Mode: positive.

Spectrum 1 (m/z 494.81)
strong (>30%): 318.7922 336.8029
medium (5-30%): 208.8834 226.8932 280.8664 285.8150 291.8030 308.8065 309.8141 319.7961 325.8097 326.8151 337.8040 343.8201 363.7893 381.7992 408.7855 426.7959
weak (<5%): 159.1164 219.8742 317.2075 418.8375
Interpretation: Likely inorganic or metal-containing ion. Estimated probability 0.80. RT = 10.4 min

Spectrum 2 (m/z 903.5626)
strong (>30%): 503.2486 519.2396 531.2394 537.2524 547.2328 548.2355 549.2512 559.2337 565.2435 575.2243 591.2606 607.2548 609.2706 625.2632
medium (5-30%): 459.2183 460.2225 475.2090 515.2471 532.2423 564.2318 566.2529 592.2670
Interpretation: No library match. Formula: undetermined. RT = 10.4 min

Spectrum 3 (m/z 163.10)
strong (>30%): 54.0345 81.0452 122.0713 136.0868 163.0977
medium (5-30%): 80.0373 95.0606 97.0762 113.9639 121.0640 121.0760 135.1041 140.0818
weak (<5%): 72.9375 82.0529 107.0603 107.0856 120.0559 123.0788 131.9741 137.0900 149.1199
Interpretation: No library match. Formula: undetermined. Low-mass fragments fit 95.0606 C5H7N2+, 81.0452 C4H5N2+. RT = 10.4 min

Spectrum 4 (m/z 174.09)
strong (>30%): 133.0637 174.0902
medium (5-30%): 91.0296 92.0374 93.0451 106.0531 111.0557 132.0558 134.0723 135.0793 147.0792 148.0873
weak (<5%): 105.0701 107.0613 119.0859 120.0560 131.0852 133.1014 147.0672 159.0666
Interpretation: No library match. Formula: undetermined. Low-mass fragments fit 132.0558 C7H6N3+, 119.0859 C9H11+. RT = 10.4 min

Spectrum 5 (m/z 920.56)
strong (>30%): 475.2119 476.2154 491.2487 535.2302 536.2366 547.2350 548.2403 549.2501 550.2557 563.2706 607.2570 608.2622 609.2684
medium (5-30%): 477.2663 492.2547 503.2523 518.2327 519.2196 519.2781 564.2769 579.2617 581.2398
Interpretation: C55H75N4O8+; most likely C55H74N4O8 as [M+H]+. No structure assigned. The selected precursor is its M+1 isotope peak. Estimated probability 0.73. RT = 10.4 min

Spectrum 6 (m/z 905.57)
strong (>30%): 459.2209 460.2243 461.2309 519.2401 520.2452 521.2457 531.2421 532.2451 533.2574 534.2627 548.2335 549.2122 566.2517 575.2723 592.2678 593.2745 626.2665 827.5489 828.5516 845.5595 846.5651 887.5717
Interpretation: Ion formula probably C55H75N4O7+. The selected precursor is its M+2 isotope peak. Estimated probability 0.52. RT = 10.4 min

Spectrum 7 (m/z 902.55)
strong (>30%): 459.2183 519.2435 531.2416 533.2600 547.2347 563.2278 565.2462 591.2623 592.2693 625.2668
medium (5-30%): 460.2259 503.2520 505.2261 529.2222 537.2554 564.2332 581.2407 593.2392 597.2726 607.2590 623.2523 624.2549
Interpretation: [M+H]+ of C55H72N4O7; a weak lead is C=Cc1c(C)c2cc3nc(c4c5[nH]c(cc6nc(cc1[nH]2)C(C=O)=C6CC)c(C)c5C(=O)C4(O)C(=O)OC)C(CCC(=O)OCC=C(C)CCCC(C)CCCC(C)CCCC(C)C)C3C or something close to it. The selected precursor is its M+1 isotope peak. Estimated probability 0.53. RT = 10.5 min

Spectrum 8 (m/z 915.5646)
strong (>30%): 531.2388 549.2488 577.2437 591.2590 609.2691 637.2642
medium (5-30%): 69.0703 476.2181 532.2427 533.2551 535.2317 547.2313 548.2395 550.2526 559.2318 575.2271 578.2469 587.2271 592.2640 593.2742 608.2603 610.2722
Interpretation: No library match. Formula: undetermined. Low-mass fragments fit 69.0703 C5H9+. RT = 10.5 min

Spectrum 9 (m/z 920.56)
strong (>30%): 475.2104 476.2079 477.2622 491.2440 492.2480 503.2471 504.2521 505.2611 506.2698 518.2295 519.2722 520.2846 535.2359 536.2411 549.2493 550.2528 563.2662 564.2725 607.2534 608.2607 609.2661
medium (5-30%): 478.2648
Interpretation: Ion formula probably C55H75N4O8+. The selected precursor is its M+1 isotope peak. Estimated probability 0.72. RT = 10.5 min

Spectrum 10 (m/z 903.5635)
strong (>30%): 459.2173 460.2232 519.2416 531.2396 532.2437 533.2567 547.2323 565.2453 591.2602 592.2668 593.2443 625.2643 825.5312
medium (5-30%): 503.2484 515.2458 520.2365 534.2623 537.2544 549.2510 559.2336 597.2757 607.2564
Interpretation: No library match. Formula: undetermined. RT = 10.5 min

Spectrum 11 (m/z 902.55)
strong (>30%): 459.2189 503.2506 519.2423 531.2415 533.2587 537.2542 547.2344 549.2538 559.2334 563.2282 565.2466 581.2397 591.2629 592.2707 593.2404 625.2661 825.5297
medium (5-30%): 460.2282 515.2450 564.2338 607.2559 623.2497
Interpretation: Ion formula probably C55H73N4O7+. The selected precursor is its M+1 isotope peak. Estimated probability 0.70. RT = 10.5 min

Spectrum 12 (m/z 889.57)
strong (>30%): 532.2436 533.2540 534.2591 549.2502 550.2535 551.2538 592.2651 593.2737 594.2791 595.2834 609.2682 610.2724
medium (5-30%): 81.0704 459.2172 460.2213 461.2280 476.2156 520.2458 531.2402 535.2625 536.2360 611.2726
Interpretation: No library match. Formula: undetermined. Low-mass fragments fit 81.0704 C6H9+. RT = 10.5 min

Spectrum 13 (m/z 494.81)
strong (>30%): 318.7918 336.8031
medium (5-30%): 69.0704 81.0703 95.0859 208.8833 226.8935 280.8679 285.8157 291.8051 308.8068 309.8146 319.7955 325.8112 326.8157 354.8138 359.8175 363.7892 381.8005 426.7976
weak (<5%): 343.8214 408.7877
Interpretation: Likely inorganic or metal-containing ion. Estimated probability 0.80. RT = 10.5 min

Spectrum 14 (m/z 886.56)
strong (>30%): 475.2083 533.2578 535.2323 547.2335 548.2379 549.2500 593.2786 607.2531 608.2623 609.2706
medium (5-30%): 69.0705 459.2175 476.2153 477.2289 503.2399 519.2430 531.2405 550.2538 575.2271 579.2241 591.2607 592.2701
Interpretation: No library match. Formula: undetermined. RT = 10.5 min

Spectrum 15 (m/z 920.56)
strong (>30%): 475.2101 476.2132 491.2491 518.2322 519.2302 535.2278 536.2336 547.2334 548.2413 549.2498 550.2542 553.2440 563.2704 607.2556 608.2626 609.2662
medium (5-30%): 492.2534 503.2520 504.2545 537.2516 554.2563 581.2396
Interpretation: C55H75N4O8+; most likely C55H74N4O8 as [M+H]+. No structure assigned. The selected precursor is its M+1 isotope peak. Estimated probability 0.70. RT = 10.5 min

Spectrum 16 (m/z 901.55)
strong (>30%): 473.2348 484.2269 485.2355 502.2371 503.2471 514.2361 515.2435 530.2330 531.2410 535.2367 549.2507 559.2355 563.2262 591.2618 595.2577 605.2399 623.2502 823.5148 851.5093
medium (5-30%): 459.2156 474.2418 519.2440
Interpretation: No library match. Formula: undetermined. RT = 10.6 min

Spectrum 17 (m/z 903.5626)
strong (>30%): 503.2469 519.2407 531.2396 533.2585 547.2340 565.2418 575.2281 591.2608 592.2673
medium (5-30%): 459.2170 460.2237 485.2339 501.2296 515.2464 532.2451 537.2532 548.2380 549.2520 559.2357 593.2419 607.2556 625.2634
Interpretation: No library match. Formula: undetermined. RT = 10.6 min

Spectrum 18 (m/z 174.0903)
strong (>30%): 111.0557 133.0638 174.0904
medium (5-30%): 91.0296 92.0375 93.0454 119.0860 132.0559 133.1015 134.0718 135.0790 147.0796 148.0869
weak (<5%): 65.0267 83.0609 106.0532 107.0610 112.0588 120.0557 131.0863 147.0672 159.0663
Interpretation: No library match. Formula: undetermined. Low-mass fragments fit 134.0718 C7H8N3+, 132.0559 C7H6N3+, 119.0860 C9H11+. RT = 10.6 min

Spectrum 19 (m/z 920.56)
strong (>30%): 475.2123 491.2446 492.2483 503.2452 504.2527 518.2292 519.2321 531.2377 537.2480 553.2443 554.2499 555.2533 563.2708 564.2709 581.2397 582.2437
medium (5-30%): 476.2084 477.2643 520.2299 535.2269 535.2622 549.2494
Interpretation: C55H75N4O8+; most likely C55H74N4O8 as [M+H]+. No structure assigned. The selected precursor is its M+1 isotope peak. Estimated probability 0.73. RT = 10.6 min

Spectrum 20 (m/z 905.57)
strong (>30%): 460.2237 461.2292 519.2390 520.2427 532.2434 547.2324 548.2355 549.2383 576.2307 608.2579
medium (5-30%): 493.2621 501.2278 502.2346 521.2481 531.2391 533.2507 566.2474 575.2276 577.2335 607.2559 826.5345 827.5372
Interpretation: Ion formula probably C55H75N4O7+. The selected precursor is its M+2 isotope peak. RT = 10.6 min

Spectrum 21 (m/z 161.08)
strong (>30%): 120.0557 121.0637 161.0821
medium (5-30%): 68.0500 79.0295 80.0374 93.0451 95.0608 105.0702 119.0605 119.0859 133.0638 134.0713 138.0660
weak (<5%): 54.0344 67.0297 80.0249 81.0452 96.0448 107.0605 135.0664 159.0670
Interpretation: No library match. Formula: undetermined. Low-mass fragments fit 107.0605 C6H7N2+, 96.0448 C5H6NO+, 95.0608 C5H7N2+, 93.0451 C5H5N2+, 81.0452 C4H5N2+, 79.0295 C4H3N2+, 68.0500 C4H6N+. RT = 10.7 min

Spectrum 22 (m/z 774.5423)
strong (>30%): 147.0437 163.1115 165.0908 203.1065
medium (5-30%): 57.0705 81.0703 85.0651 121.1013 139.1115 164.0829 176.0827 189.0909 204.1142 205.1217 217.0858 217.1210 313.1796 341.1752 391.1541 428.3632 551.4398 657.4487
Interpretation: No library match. Formula: undetermined. Low-mass fragments fit 163.1115 C11H15O+, 139.1115 C9H15O+, 85.0651 C5H9O+, 81.0703 C6H9+. RT = 10.7 min

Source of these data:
Sample origin: Euphorbiaceae
Acquired on: Q-Exactive Plus
Preparation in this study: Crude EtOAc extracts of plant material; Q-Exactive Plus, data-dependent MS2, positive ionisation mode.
Sample metadata: setting: New Caledonia; method: Q-Exactive Plus, ddMS2, positive mode; extract: ethyl acetate; material: plant crude extract
Data set: New Caledonian Euphorbiaceae part1
